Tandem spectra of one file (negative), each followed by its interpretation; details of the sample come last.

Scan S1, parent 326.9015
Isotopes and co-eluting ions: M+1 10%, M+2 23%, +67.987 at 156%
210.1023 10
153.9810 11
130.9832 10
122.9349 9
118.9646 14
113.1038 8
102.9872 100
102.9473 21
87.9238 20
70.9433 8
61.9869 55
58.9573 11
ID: Reads as inorganic or metal-containing ion. Retention time: 72 s. Energy setting: 60.

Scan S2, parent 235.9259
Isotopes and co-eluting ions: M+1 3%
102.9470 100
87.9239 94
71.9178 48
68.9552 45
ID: Reads as inorganic or metal-containing ion. Retention time: 68 s. Energy setting: 60.

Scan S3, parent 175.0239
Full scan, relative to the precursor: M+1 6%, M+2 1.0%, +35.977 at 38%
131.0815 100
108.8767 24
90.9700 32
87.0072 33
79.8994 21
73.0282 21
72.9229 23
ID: Reads as inorganic or metal-containing ion. This scan alone may not settle the call. Retention time: 83 s. Energy setting: 60.

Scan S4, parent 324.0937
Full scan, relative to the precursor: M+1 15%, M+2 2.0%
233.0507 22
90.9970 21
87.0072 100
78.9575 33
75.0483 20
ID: Best ion formula, uncertain: C11H18NO10-. Some main peaks are unassigned, so the spectrum may be mixed. Retention time: 81 s. Energy setting: 60.

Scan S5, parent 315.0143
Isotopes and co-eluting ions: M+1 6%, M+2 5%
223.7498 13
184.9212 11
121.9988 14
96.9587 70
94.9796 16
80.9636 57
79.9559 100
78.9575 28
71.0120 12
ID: Reads as inorganic or metal-containing ion. Retention time: 81 s. Energy setting: 60.

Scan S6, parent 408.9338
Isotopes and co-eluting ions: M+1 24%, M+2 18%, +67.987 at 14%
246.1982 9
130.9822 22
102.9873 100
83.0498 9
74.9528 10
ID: Reads as inorganic or metal-containing ion. Retention time: 68 s. Energy setting: 60.

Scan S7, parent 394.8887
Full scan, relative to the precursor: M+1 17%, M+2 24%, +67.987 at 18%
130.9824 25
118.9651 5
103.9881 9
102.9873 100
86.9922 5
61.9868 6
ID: Reads as inorganic or metal-containing ion. Retention time: 68 s. Energy setting: 60.

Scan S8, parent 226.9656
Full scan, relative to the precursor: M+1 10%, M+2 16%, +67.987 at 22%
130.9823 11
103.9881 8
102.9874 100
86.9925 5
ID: Reads as inorganic or metal-containing ion. Retention time: 66 s. Energy setting: 60.

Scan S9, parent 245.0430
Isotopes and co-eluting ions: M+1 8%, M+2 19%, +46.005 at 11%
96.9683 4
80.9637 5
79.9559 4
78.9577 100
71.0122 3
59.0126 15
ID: Reads as inorganic or metal-containing ion. Retention time: 78 s. Energy setting: 60.

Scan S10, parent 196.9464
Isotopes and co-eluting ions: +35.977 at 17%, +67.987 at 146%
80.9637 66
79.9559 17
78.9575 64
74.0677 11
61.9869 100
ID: Reads as inorganic or metal-containing ion. This scan alone may not settle the call. Retention time: 74 s. Energy setting: 60.

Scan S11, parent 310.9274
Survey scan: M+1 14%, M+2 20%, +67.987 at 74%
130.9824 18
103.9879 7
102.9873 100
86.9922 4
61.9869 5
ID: Reads as inorganic or metal-containing ion. Retention time: 68 s. Energy setting: 60.

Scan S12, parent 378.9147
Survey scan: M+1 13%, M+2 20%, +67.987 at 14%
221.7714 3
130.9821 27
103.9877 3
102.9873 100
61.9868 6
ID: Reads as inorganic or metal-containing ion. Retention time: 70 s. Energy setting: 60.

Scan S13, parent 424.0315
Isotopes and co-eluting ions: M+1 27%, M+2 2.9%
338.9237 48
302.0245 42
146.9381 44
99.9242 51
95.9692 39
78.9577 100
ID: Reads as inorganic or metal-containing ion. Retention time: 80 s. Energy setting: 60.

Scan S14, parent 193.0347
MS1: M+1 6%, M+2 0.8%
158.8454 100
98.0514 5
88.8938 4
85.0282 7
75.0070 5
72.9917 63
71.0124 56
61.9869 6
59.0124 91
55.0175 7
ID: Ion C6H9O7-, likely [M-H]- of C6H10O7; structure open. Retention time: 77 s. Energy setting: 60.

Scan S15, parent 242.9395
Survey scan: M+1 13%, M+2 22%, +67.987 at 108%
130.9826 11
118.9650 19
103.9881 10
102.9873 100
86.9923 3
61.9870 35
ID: Reads as inorganic or metal-containing ion. Retention time: 70 s. Energy setting: 60.

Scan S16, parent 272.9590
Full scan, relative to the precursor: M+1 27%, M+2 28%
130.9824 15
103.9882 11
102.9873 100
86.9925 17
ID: Reads as inorganic or metal-containing ion. Retention time: 66 s. Energy setting: 60.

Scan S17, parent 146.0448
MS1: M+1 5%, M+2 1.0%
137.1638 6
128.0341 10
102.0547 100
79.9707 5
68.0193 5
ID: Reads as inorganic or metal-containing ion. This scan alone may not settle the call. Retention time: 76 s. Energy setting: 60.

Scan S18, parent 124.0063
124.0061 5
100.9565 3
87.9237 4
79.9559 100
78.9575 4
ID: Reads as inorganic or metal-containing ion. This scan alone may not settle the call. Retention time: 76 s. Energy setting: 60.

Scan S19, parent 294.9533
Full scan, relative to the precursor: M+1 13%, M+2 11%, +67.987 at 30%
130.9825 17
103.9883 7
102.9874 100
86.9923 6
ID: Reads as inorganic or metal-containing ion. Retention time: 68 s. Energy setting: 60.

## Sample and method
Source: Rattus norvegicus
Instrument: Thermo Q Exactive Orbitrap
Material: feces
Health: healthy control
Treatment: normal saline (control)
This injection: duration: 2 weeks; sample source: normal saline; chromatography: Reversed phase; ACQUITY UPLC HSS T3 (100 x 2.1mm, 1.8um)
Data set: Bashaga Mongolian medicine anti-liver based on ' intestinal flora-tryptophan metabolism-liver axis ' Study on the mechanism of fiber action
